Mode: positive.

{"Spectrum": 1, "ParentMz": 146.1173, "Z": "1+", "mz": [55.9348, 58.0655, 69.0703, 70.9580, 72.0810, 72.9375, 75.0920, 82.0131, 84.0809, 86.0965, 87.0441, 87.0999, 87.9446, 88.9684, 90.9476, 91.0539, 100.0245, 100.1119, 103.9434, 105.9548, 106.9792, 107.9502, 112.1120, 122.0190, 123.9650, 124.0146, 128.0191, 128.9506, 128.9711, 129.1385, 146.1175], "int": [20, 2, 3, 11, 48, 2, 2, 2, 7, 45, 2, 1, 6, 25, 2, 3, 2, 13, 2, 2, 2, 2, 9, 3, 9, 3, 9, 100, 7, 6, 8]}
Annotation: Losses from the precursor: CH2O2 to 100.1119, C2H4O2 to 86.0965. Fragment formulas: 100.1119 C6H14N+, 86.0965 C5H12N+, 84.0809 C5H10N+, 72.0810 C4H10N+. The ion is C7H16NO2+. Much of the strong signal is not assigned to this ion. Retention time: 0.7 min.

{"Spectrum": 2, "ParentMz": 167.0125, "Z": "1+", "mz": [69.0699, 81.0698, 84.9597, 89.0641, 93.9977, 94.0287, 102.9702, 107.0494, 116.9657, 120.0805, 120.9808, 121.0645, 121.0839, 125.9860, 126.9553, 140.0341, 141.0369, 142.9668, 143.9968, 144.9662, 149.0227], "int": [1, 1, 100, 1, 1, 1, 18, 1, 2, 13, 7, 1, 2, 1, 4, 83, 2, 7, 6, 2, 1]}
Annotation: Likely calcium adduct ion: CaC5H7N2O2+. Retention time: 0.7 min.

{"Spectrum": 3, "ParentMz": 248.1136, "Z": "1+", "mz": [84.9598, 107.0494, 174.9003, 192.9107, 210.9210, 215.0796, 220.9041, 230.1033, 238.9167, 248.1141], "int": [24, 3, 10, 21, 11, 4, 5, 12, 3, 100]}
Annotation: Losses from the precursor: H2O to 230.1033. No confident formula. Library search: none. Retention time: 0.7 min.

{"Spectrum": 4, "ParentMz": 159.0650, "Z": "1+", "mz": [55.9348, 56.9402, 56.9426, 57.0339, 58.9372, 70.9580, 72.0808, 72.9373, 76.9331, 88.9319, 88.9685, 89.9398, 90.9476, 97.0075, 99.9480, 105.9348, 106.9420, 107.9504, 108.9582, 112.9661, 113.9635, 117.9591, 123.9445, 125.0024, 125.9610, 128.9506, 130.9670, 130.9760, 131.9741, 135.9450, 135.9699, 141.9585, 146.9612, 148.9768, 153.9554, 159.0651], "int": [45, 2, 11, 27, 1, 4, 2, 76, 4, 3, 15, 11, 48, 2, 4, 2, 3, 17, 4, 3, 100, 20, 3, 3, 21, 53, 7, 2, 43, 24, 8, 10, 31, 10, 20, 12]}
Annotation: Tentative composition C7H11O4+. The call may need more than this one scan. Much of the strong signal is not assigned to this ion. Retention time: 0.7 min.

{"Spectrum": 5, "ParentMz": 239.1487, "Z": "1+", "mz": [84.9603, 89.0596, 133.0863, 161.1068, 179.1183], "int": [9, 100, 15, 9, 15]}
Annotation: Peaks explained: 133.0863 C6H13O3+, 89.0596 C4H9O2+. Tentatively pentaethylene glycol, OCCOCCOCCOCCOCCO (C10H22O6, [M+H]+). Retention time: 0.8 min.
Ranked candidates for C10H22O6 [M+H]+: 65% pentaethylene glycol, OCCOCCOCCOCCOCCO; 35% other

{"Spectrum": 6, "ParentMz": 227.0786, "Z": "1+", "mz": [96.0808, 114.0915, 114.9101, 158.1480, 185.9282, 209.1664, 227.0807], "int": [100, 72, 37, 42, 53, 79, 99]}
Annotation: Tentative composition C11H12N2NaO2+. This scan alone may not settle the call. Retention time: 0.8 min.

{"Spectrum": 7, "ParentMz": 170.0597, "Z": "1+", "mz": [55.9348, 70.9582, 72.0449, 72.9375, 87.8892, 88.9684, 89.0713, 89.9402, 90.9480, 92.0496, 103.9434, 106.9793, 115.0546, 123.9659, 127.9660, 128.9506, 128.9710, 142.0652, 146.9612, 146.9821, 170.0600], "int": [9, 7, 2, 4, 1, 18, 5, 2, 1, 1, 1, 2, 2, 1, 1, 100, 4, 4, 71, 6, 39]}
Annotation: The ion is C11H8NO+. May be an in-source fragment. Much of the strong signal is not assigned to this ion. Retention time: 0.9 min.

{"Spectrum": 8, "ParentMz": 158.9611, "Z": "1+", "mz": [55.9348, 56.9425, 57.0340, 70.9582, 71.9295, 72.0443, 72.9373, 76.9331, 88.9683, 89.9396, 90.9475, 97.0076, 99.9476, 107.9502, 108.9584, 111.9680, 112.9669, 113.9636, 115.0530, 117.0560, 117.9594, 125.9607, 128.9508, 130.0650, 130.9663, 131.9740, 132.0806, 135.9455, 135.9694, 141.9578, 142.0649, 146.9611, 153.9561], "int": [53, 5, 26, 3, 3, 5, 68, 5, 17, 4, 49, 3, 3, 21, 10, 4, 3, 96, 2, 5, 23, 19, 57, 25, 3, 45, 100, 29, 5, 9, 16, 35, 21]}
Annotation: Likely inorganic or metal-containing ion. Retention time: 0.9 min.

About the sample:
Species: Rattus norvegicus
Instrument: Q Exactive
Study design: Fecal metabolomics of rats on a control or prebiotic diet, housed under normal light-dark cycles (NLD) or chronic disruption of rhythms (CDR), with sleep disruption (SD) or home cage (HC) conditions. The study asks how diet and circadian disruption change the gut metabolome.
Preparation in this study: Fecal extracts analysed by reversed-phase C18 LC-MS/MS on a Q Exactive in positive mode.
Sample metadata: setting: normal light-dark cycle; material: feces; treatment: control diet
Title: ONR Primary - Rat - fecal
